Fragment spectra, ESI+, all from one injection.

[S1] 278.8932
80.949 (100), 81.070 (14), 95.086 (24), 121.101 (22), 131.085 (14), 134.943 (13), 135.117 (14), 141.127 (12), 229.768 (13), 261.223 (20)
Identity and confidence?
Likely inorganic or metal-containing ion. This scan alone may not settle the call. The spectrum may be mixed. Retention time: 1362 s. Energy setting: 25.

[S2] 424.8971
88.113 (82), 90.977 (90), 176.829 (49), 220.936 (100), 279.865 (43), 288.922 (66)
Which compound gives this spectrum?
Likely inorganic or metal-containing ion. The spectrum may be mixed. Retention time: 1365 s. Energy setting: 25.

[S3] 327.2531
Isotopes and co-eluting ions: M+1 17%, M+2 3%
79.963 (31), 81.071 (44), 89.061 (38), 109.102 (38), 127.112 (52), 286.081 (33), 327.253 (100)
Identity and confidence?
Ion formula C19H35O4+; adduct and structure open. Retention time: 1360 s. Energy setting: 25.

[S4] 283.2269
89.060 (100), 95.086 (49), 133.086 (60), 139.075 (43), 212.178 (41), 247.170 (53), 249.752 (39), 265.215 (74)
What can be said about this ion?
Tentative composition C17H31O3+. The spectrum may be mixed. Retention time: 1359 s. Energy setting: 25.

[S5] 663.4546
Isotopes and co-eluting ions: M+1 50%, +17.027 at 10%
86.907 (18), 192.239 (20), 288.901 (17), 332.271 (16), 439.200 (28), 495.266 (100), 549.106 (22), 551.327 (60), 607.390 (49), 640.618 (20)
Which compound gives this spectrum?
Ion formula C42H64O4P+; adduct and structure open. This scan alone may not settle the call. Retention time: 1357 s. Energy setting: 25.

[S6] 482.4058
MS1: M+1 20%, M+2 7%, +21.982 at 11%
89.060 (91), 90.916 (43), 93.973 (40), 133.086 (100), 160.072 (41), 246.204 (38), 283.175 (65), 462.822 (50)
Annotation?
Ion formula C25H56NO7+; adduct and structure open. This scan alone may not settle the call. Retention time: 1365 s. Energy setting: 25.

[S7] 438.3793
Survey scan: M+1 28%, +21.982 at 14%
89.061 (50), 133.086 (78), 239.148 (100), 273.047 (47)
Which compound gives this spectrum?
Tentative composition C23H52NO6+. Retention time: 1358 s. Energy setting: 25.

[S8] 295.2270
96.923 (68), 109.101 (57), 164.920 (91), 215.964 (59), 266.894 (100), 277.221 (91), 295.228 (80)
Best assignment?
Tentative composition C18H31O3+. This scan alone may not settle the call. Much of the strong signal is not assigned to this ion. The spectrum may be mixed. Retention time: 1355 s. Energy setting: 25.

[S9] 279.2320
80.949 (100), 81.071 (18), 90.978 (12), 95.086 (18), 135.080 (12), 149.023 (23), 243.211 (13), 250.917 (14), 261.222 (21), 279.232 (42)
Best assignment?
Ion formula C18H31O2+; adduct and structure open. This scan alone may not settle the call. The spectrum may be mixed. Retention time: 1358 s. Energy setting: 25.

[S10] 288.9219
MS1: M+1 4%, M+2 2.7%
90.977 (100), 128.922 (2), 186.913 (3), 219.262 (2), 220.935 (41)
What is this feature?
Likely inorganic or metal-containing ion. Retention time: 1366 s. Energy setting: 25.

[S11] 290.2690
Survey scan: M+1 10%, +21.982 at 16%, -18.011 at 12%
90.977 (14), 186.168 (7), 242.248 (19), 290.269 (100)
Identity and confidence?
Ion formula C16H36NO3+; adduct and structure open. Retention time: 1355 s. Energy setting: 25.

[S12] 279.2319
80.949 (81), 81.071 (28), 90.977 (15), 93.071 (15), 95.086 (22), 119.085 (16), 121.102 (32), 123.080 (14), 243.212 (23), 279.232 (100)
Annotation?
Ion formula C18H31O2+; adduct and structure open. The spectrum may be mixed. Retention time: 1367 s. Energy setting: 25.

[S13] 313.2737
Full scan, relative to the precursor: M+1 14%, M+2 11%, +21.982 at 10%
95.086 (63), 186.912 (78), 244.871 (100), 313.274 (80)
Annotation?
Tentative composition C19H37O3+. Much of the strong signal is not assigned to this ion. Retention time: 1364 s. Energy setting: 25.

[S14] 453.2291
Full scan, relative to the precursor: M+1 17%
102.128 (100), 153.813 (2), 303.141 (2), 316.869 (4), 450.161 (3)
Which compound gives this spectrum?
Fragments with one fitting formula: 102.128 C6H16N+. Retention time: 1361 s. Energy setting: 25.

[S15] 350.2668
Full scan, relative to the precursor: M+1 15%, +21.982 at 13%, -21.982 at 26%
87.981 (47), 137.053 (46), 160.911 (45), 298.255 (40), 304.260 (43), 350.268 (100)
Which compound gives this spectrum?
Ion formula C19H37NNaO3+; adduct and structure open. This scan alone may not settle the call. Much of the strong signal is not assigned to this ion. Retention time: 1359 s. Energy setting: 25.

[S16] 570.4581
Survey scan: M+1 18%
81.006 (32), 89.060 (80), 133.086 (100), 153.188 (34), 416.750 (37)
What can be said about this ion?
Ion C29H64NO9+, likely [M+NH4]+ of C29H60O9; structure open. Retention time: 1357 s. Energy setting: 25.
Structure candidates for C29H60O9 [M+NH4]+, most likely first: CC(C)CCCCCCCCCCOCCOCCOCCOCCOCCOCCOCCOCCO (6%) | CCCCCCCCCCCCCOCCOCCOCCOCCOCCOCCOCCOCCO (4%) | not listed (90%)

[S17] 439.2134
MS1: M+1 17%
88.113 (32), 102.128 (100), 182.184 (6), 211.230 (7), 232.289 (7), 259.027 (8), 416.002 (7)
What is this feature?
Fragments with one fitting formula: 102.128 C6H16N+, 88.113 C5H14N+. Formula candidates: C26H32ClN2O2+ (73% of fragment height). Retention time: 1364 s. Energy setting: 25.

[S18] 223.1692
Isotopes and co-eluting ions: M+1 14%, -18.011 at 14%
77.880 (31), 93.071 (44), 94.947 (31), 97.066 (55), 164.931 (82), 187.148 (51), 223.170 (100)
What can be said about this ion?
Mass differences fit 2 H2O to 187.148. Ion formula C14H23O2+; adduct and structure open. This scan alone may not settle the call. Retention time: 1361 s. Energy setting: 25.
Structure candidates for C14H22O2 [M+H]+, most likely first: CC1(C)CCCC2C3CC(=O)OC3CCC21 (10%) | CC12CCC3CCCCC3(C)C1CC(=O)O2 (7%) | 13-oxadispiro[4.1.57.35]pentadecan-14-one, O=C1CC2(CCCC2)CC2(CCCCC2)O1 (6%) | methyl 3-(4-methylpent-3-enyl)cyclohex-3-ene-1-carboxylate, COC(=O)C1CCC=C(CCC=C(C)C)C1 (3%) | not listed (74%)

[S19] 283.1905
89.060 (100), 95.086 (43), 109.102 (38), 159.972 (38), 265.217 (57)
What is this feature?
Tentative composition C16H27O4+. The spectrum may be mixed. Retention time: 1357 s. Energy setting: 25.

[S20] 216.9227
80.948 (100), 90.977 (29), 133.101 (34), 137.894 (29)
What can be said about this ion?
Likely inorganic or metal-containing ion. The spectrum may be mixed. Retention time: 1357 s. Energy setting: 25.

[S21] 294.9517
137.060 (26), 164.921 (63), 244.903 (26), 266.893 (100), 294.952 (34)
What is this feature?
Likely inorganic or metal-containing ion. The spectrum may be mixed. Retention time: 1365 s. Energy setting: 25.

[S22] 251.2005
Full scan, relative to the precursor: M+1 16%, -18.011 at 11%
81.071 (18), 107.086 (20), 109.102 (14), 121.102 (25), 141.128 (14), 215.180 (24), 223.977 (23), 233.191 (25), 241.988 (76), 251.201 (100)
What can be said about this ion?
Mass differences fit H2O to 233.191, 2 H2O to 215.180. Peaks explained: 233.191 C16H25O+, 215.180 C16H23+, 121.102 C9H13+, 107.086 C8H11+. Ion formula C16H27O2+; adduct and structure open. Retention time: 1363 s. Energy setting: 25.

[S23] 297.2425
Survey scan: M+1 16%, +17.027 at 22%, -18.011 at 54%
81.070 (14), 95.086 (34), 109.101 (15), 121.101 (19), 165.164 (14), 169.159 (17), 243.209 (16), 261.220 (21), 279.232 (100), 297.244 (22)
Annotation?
Ion formula C18H33O3+; adduct and structure open. Retention time: 1358 s. Energy setting: 25.

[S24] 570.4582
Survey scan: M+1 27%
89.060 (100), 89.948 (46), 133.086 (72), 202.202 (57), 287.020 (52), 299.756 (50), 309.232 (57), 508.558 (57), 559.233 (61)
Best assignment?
Tentative composition C29H64NO9+. This scan alone may not settle the call. Retention time: 1365 s. Energy setting: 25.

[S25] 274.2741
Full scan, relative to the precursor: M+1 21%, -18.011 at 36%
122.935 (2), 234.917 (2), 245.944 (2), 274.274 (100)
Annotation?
Tentative composition C16H36NO2+. Retention time: 1358 s. Energy setting: 25.

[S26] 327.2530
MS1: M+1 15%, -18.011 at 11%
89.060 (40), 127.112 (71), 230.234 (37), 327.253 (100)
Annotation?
Tentative composition C19H35O4+. Retention time: 1368 s. Energy setting: 25.

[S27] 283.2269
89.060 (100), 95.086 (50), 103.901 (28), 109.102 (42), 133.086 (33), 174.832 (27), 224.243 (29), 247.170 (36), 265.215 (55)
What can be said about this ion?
Tentative composition C17H31O3+. This scan alone may not settle the call. The spectrum may be mixed. Retention time: 1367 s. Energy setting: 25.

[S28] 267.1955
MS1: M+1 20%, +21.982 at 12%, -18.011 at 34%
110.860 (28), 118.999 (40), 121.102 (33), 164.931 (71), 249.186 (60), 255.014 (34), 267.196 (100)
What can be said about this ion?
Mass differences fit H2O to 249.186. Tentative composition C16H27O3+. This scan alone may not settle the call. Retention time: 1367 s. Energy setting: 25.

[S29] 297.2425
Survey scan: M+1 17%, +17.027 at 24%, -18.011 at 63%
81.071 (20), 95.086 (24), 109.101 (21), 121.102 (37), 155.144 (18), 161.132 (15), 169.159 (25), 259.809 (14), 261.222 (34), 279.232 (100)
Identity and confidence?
Mass differences fit 2 H2O to 261.222. Ion formula C18H33O3+; adduct and structure open. Retention time: 1365 s. Energy setting: 25.

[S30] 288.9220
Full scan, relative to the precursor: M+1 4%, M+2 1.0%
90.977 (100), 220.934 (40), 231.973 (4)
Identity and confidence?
Likely inorganic or metal-containing ion. This scan alone may not settle the call. Retention time: 1360 s. Energy setting: 25.

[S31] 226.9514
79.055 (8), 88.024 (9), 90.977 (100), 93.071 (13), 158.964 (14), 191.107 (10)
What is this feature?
Probably not a sample metabolite as such: salt cluster ion, C3HO4F3Na3+. Retention time: 1368 s. Energy setting: 25.

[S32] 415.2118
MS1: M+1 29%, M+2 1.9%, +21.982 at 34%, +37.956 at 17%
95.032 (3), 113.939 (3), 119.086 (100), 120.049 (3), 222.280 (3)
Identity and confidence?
Tentative composition C24H31O6+. Retention time: 1356 s. Energy setting: 25.
Structure candidates for C24H30O6 [M+H]+, most likely first: Dimethyldibenzylidene sorbitol, Cc1ccc(C2OC3COC(c4ccc(C)c(C)c4)OC3C(C(O)CO)O2)cc1C (30%) | CCc1ccc(C2OC3COC(c4ccc(CC)cc4)OC3C(C(O)CO)O2)cc1 (6%) | not listed (64%)

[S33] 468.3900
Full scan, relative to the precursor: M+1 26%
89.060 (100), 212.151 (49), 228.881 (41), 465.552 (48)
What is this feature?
Tentative composition C24H54NO7+. Much of the strong signal is not assigned to this ion. Retention time: 1364 s. Energy setting: 25.

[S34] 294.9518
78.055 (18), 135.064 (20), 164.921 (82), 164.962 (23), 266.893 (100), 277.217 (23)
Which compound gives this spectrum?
Likely inorganic or metal-containing ion. This scan alone may not settle the call. The spectrum may be mixed. Retention time: 1357 s. Energy setting: 25.

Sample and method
Mass spectrometer: Thermo Q Exactive Orbitrap
Sample metadata: run type: pooled QC; method: positive ion mode; chromatography: Reversed phase; ACQUITY UPLC CSH C18 (150 x 2.1mm,1.7um); sample source: Renal cancer cells (RCC4) Factor Value[Ion; material: Renal cancer cells (RCC4)
Dataset: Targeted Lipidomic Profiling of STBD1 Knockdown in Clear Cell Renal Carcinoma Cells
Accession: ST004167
